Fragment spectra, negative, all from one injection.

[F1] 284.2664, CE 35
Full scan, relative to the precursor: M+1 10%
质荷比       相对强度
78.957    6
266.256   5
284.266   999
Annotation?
Best ion formula, uncertain: C18H35O2-. What was isolated is the M+1 isotope of that ion. Retention 1.9 min.

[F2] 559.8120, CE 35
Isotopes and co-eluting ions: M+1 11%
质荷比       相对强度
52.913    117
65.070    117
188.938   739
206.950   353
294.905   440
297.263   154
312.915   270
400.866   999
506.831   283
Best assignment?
Reads as inorganic or metal-containing ion. Retention 18.3 min.

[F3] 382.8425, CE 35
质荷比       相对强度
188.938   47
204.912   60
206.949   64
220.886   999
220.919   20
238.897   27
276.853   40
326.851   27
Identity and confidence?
Reads as inorganic or metal-containing ion. Retention 19.1 min.

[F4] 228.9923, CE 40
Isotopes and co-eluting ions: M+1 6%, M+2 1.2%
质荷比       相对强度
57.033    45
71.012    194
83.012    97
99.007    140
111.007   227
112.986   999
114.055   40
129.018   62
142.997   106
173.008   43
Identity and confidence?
Reads as magnesium adduct ion (MgC9H5N2O2S-). Retention 6.8 min.

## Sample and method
Organism or sample type: Mus musculus
Acquired on: Thermo Q Exactive Orbitrap
Study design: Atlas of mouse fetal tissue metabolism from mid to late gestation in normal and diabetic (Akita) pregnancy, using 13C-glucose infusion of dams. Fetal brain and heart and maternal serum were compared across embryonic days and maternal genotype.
Run details: material: fetal brain; treatment: 13C-glucose infusion of dam for 3 hours; genotype: Akita diabetic dam; time: embryonic day 15; health: diabetic pregnancy (hyperglycemic)
Project: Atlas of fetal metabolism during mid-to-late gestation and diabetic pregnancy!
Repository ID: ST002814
